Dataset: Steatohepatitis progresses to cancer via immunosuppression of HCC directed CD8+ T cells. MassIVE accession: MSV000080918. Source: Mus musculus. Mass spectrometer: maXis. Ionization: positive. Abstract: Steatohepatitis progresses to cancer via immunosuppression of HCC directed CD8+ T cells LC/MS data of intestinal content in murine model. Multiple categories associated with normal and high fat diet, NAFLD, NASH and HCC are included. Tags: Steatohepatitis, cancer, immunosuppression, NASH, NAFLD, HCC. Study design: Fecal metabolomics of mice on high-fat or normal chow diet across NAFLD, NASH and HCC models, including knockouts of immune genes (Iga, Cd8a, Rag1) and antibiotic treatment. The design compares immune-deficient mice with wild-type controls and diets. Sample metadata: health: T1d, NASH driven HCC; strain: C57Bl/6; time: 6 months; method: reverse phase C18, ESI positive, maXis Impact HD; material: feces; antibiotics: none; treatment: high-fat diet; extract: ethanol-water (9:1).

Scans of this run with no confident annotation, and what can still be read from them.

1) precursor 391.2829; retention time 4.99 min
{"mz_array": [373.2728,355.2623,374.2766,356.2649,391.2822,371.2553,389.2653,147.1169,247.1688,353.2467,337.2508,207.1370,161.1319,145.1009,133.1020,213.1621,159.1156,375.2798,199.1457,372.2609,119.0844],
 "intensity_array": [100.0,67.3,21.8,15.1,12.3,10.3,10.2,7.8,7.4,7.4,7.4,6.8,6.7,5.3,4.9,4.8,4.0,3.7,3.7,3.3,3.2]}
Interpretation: Tentatively cholic acid, CC(CCC(=O)O)C1CCC2C3C(O)CC4CC(O)CCC4(C)C3CC(O)C12C or a related isomer (C24H40O5, [M+H-H2O]+). Class: Steroids and steroid derivatives.
Possible structures (probability): 3beta-Hydroxy-11-oxo-5beta-cholan-24-oic Acid, CC(CCC(=O)O)C1CCC2C3CCC4CC(O)CCC4(C)C3C(=O)CC12C as [M+H]+ 6%; cholic acid, CC(CCC(=O)O)C1CCC2C3C(O)CC4CC(O)CCC4(C)C3CC(O)C12C as [M+H-H2O]+ 4%; 3a,7k-chenodeoxy-cholic-acid, CC(CCC(=O)O)C1CCC2C3C(=O)CC4CC(O)CCC4(C)C3CCC12C as [M+H]+ 4%; not listed 86%
Peaks: 145.1009 C11H13+; 147.1169 C11H15+; 159.1156 C12H15+; 161.1319 C12H17+; 207.1370 C13H19O2+ (loss of C11H20O2); 213.1621 C16H21+ (loss of C8H18O4); 247.1688 C16H23O2+ (loss of C8H16O2); 337.2508 C24H33O+ (loss of 3 H2O); 355.2623 C24H35O2+ (loss of 2 H2O); 373.2728 C24H37O3+ (loss of H2O); 391.2822 C24H39O4+ (precursor)

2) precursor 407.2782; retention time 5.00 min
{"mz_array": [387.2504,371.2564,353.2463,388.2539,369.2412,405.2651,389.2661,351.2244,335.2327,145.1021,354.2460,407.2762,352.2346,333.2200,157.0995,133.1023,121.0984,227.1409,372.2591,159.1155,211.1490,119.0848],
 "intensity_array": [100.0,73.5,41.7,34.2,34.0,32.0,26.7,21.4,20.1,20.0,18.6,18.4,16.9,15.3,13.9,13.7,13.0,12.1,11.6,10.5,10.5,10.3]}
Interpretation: Ion formula C24H39O5+; adduct and structure open. A better scan would help confirm this.

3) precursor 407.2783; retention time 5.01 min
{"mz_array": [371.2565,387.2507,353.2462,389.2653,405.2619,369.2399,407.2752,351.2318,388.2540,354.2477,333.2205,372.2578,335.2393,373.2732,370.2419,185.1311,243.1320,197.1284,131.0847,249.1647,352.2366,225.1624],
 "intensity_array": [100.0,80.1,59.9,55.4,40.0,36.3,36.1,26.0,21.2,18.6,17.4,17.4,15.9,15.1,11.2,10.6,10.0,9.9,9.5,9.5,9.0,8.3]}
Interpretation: Ion formula C24H39O5+; adduct and structure open.

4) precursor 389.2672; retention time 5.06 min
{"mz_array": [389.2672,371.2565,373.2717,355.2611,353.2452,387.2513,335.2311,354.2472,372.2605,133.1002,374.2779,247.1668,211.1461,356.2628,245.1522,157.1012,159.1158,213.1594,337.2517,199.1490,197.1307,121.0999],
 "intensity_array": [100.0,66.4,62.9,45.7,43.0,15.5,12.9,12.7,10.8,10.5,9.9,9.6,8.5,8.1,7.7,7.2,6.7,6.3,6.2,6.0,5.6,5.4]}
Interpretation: Ion formula C24H37O4+; adduct and structure open.

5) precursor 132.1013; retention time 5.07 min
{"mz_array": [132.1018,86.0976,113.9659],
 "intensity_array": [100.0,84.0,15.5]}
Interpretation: Ion formula probably C6H14NO2+. A better scan would help confirm this.

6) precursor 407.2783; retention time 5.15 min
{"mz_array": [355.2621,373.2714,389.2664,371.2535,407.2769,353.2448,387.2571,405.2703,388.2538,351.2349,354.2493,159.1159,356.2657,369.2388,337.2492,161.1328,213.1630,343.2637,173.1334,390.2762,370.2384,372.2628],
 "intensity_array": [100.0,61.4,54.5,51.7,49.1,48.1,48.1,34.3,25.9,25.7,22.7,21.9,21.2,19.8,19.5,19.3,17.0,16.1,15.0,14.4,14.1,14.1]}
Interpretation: Ion formula C24H39O5+; adduct and structure open.

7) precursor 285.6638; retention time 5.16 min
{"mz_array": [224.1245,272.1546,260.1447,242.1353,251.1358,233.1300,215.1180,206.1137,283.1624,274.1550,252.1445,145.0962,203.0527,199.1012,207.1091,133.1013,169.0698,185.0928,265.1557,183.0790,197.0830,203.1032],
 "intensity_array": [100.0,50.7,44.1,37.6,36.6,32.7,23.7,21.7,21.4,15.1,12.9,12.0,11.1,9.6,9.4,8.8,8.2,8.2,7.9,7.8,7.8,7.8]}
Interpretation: No annotation.

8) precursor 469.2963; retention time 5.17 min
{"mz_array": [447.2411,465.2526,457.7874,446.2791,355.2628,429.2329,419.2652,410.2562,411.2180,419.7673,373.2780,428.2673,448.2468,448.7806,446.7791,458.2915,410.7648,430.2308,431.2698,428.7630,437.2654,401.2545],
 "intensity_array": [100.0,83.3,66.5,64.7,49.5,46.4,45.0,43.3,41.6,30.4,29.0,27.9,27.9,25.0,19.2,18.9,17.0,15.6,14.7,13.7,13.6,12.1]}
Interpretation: No confident match or formula.

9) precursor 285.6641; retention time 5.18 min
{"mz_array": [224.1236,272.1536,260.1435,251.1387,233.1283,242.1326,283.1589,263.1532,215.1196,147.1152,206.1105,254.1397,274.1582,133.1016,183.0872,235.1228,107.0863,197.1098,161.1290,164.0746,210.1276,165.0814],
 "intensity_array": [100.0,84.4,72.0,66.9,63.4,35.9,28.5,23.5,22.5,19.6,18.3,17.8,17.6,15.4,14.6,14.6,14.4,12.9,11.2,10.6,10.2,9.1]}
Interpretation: No annotation.

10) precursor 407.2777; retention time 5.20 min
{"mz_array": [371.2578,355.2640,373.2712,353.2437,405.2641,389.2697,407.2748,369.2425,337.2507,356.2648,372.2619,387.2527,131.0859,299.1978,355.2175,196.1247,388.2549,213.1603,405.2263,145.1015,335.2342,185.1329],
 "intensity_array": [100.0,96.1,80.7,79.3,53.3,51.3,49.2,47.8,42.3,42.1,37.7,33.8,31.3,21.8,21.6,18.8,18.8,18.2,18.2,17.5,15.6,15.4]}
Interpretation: Ion formula C24H39O5+; adduct and structure open.

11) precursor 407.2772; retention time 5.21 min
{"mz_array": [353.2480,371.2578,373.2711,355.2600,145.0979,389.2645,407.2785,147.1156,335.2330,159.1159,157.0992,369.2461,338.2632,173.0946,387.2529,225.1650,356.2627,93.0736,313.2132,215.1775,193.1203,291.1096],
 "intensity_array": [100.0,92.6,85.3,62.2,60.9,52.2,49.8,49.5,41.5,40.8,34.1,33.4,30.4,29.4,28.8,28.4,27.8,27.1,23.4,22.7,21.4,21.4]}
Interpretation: Ion formula C24H39O5+; adduct and structure open.

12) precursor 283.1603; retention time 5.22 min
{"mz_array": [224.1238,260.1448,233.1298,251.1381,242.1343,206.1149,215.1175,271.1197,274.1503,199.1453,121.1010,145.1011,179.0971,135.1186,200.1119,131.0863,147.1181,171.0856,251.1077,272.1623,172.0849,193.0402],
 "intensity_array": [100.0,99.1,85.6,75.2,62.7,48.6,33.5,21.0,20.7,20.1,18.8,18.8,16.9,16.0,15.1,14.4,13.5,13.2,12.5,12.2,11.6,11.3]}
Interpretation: Ion formula probably C12H24N2NaO4+. A better scan would help confirm this.

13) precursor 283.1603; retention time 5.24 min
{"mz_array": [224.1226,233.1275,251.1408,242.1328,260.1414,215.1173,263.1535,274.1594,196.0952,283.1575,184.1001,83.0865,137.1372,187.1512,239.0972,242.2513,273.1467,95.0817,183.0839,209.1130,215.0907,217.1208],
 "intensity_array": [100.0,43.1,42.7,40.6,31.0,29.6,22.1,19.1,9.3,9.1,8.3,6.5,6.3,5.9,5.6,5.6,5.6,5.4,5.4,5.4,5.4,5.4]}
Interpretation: Ion formula probably C12H24N2NaO4+. A better scan would help confirm this. Some main peaks are unassigned, so the spectrum may be mixed.

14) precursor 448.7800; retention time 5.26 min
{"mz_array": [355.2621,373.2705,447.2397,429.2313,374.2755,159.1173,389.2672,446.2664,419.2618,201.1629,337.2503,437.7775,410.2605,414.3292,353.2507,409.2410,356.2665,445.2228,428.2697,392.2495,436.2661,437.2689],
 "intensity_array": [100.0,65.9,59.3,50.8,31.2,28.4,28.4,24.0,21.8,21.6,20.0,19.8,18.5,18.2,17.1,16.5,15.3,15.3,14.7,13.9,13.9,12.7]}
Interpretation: Small ions: 159.1173 C12H15+.

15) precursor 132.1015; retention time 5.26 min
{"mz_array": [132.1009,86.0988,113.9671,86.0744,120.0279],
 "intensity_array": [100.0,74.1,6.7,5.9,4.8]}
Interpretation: Ion formula probably C6H14NO2+. A better scan would help confirm this.

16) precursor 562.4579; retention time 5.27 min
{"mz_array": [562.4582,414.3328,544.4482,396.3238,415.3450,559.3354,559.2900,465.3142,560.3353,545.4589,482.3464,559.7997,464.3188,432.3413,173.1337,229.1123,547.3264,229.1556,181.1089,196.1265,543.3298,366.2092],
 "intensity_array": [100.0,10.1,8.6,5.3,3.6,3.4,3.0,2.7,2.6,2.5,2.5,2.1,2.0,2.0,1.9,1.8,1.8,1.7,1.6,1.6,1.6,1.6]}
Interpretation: Precursor loses H2O to 544.4482.

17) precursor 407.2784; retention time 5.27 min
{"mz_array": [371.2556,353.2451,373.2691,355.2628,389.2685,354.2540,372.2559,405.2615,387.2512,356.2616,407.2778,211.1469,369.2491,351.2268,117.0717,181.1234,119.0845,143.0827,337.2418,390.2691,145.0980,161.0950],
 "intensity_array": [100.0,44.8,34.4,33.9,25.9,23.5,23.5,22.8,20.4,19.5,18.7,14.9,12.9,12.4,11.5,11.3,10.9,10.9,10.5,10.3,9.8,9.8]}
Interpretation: Ion formula C24H39O5+; adduct and structure open.

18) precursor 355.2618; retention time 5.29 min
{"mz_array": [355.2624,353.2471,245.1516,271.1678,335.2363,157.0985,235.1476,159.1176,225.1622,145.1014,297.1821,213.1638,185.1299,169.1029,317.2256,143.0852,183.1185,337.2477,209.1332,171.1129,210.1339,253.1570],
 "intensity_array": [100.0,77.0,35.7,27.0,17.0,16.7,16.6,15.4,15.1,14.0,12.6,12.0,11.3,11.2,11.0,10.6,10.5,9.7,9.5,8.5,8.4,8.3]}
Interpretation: Ion formula C24H35O2+; adduct and structure open.

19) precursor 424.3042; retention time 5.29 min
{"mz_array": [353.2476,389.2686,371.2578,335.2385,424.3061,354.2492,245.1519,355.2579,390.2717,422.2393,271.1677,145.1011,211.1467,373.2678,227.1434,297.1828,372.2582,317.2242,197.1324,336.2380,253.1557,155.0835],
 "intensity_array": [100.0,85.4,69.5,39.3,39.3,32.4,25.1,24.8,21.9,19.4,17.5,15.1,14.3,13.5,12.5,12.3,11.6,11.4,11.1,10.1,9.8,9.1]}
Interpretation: Tentatively 3-alpha-7-beta-12-keto, CC(CCC(=O)O)C1CCC2C3C(O)CC4CC(O)CCC4(C)C3CC(=O)C12C or a related isomer (C24H38O5, [M+NH4]+). A better scan would help confirm this.
Possible structures for C24H38O5 [M+NH4]+ (probability): 3-alpha-7-beta-12-keto, CC(CCC(=O)O)C1CCC2C3C(O)CC4CC(O)CCC4(C)C3CC(=O)C12C 45%; not listed 55%
Peaks: 145.1011 C11H13+; 197.1324 C15H17+; 211.1467 C16H19+; 227.1434 C16H19O+ (loss of C8H23NO4); 353.2476 C24H33O2+ (loss of H9NO3); 371.2578 C24H35O3+ (loss of 2 H2O + NH3); 389.2686 C24H37O4+ (loss of H2O + NH3); 424.3061 C24H42NO5+ (precursor)

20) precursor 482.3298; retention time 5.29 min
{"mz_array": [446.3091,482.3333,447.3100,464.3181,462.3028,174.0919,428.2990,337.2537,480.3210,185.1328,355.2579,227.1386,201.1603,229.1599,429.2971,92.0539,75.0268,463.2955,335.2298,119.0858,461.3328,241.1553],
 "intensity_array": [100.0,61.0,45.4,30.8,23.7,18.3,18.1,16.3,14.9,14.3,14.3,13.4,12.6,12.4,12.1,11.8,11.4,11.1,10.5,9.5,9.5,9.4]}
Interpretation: Precursor loses H2O to 464.3181, 2 H2O to 446.3091, 3 H2O to 428.2990. Small ions: 119.0858 C9H11+.

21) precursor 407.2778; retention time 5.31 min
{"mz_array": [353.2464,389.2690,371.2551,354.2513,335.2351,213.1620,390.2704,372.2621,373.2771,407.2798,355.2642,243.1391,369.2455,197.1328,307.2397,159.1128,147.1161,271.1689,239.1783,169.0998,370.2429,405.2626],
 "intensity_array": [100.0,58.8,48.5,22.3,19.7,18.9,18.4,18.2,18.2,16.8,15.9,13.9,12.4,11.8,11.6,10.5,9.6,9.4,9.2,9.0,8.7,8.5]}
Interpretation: Tentatively 3-alpha-7-beta-12-keto, CC(CCC(=O)O)C1CCC2C3C(O)CC4CC(O)CCC4(C)C3CC(=O)C12C (C24H38O5, [M+H]+). Class: Steroids and steroid derivatives.
Possible structures for C24H38O5 [M+H]+ (probability): 3-alpha-7-beta-12-keto, CC(CCC(=O)O)C1CCC2C3C(O)CC4CC(O)CCC4(C)C3CC(=O)C12C 55%; 3alpha,12beta-Dihydroxy-11-oxo-5beta-cholan-24-oic Acid, CC(CCC(=O)O)C1CCC2C3CCC4CC(O)CCC4(C)C3C(=O)C(O)C12C 5%; CC(CCC(=O)O)C1CC(=O)C2C3CCC4CC(O)CCC4(C)C3CC(O)C12C 4%; not listed 36%
Peaks: 147.1161 C11H15+; 169.0998 C13H13+; 197.1328 C15H17+; 213.1620 C16H21+ (loss of C8H18O5); 307.2397 C23H31+ (loss of CH8O5); 335.2351 C24H31O+ (loss of H8O4); 353.2464 C24H33O2+ (loss of 3 H2O); 371.2551 C24H35O3+ (loss of 2 H2O); 372.2621 C24H36O3+•; 389.2690 C24H37O4+ (loss of H2O); 407.2798 C24H39O5+ (precursor)

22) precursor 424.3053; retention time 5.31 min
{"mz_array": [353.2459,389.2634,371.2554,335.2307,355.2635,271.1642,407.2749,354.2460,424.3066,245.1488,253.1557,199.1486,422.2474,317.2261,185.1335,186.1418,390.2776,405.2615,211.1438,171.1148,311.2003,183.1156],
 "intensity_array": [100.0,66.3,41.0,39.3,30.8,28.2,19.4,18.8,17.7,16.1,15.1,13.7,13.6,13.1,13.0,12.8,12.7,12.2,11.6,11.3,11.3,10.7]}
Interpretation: Tentatively 7-Ketodeoxycholic acid, CC(CCC(=O)O)C1CCC2C3C(=O)CC4CC(O)CCC4(C)C3CC(O)C12C (C24H38O5, [M+NH4]+).
